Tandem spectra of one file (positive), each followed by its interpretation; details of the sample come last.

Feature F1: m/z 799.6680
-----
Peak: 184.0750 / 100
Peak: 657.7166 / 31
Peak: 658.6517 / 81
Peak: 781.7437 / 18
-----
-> Best ion formula, uncertain: C46H92N2O6P+. This scan alone may not settle the call. RT 23.1 min.
Annotated peaks: 184.0750 C12H10NO+ | 658.6517 C44H84NO2+

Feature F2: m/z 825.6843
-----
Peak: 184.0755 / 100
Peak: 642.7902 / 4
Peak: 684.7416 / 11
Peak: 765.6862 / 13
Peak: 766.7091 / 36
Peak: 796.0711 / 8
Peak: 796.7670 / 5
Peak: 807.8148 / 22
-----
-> A weak lead: SM 43:3;O2, C48H93N2O6P, [M+H]+. This scan alone may not settle the call. RT 23.0 min.
Annotated peaks: 184.0755 C12H10NO+

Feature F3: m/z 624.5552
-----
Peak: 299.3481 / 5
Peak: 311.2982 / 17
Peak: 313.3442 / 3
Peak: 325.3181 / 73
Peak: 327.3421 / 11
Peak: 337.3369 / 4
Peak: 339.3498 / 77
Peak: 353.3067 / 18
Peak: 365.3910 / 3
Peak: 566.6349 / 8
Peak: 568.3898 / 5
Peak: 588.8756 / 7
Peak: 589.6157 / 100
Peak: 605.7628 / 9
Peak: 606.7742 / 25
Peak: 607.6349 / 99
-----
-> Best ion formula, uncertain: C38H74NO5+. Some main peaks are unassigned, so the spectrum may be mixed. RT 23.0 min.

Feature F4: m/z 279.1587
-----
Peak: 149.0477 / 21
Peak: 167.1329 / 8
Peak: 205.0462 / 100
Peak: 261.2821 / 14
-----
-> Ion formula C16H23O4+; adduct and structure open. This scan alone may not settle the call. Some main peaks are unassigned, so the spectrum may be mixed. RT 23.2 min.

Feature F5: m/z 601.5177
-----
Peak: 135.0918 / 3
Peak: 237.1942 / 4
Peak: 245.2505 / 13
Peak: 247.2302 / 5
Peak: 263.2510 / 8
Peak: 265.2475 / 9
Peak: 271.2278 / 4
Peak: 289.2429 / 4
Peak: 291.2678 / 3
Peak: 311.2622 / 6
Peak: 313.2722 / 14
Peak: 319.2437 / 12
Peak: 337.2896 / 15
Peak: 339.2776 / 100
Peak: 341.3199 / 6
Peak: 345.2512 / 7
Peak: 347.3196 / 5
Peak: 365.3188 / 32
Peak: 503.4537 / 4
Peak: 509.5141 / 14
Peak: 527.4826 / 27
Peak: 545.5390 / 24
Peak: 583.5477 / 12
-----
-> Best ion formula, uncertain: C39H69O4+. Some main peaks are unassigned, so the spectrum may be mixed. RT 22.8 min.

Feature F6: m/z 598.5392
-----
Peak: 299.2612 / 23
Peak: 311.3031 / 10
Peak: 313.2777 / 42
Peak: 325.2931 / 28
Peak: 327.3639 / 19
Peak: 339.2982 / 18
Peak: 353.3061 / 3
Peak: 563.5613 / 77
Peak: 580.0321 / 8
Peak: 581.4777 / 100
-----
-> Best ion formula, uncertain: C36H72NO5+. Some main peaks are unassigned, so the spectrum may be mixed. RT 22.9 min.

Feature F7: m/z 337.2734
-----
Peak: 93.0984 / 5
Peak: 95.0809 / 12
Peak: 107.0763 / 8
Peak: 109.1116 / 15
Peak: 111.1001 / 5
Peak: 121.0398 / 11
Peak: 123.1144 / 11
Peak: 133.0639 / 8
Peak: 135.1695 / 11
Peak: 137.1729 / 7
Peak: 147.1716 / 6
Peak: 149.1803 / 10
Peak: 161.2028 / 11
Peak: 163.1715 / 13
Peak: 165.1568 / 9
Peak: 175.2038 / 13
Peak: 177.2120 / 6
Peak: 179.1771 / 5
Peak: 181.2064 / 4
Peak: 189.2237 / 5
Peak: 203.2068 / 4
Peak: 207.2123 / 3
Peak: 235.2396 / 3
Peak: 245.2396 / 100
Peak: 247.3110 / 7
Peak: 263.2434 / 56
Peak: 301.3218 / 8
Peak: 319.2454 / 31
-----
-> Best ion formula, uncertain: C21H37O3+. This scan alone may not settle the call. Some main peaks are unassigned, so the spectrum may be mixed. RT 22.8 min.

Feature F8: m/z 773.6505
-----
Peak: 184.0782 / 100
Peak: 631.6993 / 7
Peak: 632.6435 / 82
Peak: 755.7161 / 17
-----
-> Best ion formula, uncertain: C44H90N2O6P+. Some main peaks are unassigned, so the spectrum may be mixed. RT 22.8 min.

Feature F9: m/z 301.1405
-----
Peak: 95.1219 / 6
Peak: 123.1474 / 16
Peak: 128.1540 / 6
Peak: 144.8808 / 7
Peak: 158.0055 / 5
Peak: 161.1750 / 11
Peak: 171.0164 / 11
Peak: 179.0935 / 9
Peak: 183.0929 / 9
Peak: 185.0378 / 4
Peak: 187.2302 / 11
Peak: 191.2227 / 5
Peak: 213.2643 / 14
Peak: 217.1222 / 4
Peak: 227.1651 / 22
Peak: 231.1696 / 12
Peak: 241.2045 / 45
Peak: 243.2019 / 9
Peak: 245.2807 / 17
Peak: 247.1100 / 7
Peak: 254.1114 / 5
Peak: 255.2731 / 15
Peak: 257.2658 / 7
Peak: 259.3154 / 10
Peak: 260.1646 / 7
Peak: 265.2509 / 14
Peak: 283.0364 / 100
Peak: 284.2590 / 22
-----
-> Ion formula C16H22NaO4+; adduct and structure open. This ion alone may not settle the call. Some main peaks are unassigned, so the spectrum may be mixed. RT 23.1 min.

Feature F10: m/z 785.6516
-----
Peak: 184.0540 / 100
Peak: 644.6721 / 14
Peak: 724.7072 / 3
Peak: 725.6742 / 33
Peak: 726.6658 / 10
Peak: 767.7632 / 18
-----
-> Best ion formula, uncertain: C45H90N2O6P+. Some main peaks are unassigned, so the spectrum may be mixed. RT 22.7 min.

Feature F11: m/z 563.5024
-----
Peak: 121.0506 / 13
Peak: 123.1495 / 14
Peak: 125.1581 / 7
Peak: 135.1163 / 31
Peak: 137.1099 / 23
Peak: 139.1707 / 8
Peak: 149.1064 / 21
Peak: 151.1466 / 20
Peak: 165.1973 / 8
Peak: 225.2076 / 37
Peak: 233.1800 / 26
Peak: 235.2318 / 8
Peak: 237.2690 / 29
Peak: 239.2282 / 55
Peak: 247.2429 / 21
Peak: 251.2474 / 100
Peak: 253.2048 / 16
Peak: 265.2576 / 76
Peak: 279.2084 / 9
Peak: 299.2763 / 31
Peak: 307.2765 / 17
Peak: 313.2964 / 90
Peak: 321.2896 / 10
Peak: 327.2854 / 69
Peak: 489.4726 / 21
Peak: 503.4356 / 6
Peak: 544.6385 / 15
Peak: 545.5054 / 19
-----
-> Best ion formula, uncertain: C36H67O4+. RT 22.9 min.

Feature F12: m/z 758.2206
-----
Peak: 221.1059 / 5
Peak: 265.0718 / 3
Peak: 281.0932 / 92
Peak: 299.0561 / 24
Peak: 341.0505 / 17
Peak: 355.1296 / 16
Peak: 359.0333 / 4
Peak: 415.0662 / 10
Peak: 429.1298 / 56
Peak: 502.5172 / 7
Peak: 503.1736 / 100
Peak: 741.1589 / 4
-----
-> Likely siloxane background ion. This scan alone may not settle the call. RT 22.9 min.

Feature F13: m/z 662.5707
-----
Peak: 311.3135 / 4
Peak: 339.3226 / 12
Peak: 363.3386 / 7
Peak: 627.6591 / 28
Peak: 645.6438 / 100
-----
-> Likely inorganic or metal-containing ion. RT 23.0 min.

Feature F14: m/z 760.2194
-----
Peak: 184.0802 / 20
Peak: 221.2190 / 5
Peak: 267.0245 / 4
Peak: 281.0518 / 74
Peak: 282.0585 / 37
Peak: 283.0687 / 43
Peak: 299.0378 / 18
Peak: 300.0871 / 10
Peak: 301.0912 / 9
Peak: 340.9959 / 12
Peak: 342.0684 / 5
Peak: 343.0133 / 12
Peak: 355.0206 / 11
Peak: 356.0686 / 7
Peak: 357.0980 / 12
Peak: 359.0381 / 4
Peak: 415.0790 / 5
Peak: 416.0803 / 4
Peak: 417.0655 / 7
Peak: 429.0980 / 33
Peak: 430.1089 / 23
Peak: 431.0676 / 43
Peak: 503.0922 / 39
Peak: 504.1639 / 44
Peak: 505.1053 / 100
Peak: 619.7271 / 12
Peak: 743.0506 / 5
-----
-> Likely siloxane background ion. This scan alone may not settle the call. RT 22.9 min.

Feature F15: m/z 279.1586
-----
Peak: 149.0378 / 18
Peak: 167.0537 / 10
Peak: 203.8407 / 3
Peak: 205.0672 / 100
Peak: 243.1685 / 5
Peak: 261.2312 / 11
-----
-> Ion formula C16H23O4+; adduct and structure open. This scan alone may not settle the call. Some main peaks are unassigned, so the spectrum may be mixed. RT 22.5 min.

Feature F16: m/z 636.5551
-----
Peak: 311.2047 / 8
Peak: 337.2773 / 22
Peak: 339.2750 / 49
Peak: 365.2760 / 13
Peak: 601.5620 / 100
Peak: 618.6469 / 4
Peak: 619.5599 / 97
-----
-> Best ion formula, uncertain: C39H74NO5+. Some main peaks are unassigned, so the spectrum may be mixed. RT 22.8 min.

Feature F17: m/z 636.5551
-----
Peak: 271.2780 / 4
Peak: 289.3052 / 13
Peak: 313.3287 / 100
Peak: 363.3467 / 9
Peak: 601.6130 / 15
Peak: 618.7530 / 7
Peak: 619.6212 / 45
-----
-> Best ion formula, uncertain: C39H74NO5+. This scan alone may not settle the call. Some main peaks are unassigned, so the spectrum may be mixed. RT 23.2 min.

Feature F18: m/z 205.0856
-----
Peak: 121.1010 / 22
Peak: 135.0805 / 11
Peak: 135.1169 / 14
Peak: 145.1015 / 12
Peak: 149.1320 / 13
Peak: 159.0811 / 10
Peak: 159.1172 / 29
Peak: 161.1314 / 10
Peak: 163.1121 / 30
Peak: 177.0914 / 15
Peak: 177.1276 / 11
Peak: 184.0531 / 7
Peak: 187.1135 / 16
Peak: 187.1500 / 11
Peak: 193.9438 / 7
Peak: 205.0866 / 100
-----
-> Ion formula C12H13O3+; adduct and structure open. This scan alone may not settle the call. RT 23.1 min.

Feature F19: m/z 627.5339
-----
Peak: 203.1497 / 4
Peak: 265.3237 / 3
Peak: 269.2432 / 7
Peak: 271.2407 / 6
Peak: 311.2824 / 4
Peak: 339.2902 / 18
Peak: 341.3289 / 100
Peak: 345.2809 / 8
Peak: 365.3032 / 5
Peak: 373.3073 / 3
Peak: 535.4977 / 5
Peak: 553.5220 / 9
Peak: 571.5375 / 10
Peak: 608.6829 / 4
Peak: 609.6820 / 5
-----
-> Ion formula C41H71O4+; adduct and structure open. This scan alone may not settle the call. Some main peaks are unassigned, so the spectrum may be mixed. RT 23.0 min.

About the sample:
Sample origin: Homo sapiens
Mass spectrometer: LTQ Orbitrap Velos
Study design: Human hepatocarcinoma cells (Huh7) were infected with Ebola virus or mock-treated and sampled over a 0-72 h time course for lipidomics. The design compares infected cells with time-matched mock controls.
Sample: method: lipidomics LC-MS/MS positive mode, LTQ Orbitrap Velos; material: hepatocarcinoma cell line cells; extract: chloroform/methanol lipid phase (MPLEx); time: 48 h; treatment: Ebola virus infection
Study: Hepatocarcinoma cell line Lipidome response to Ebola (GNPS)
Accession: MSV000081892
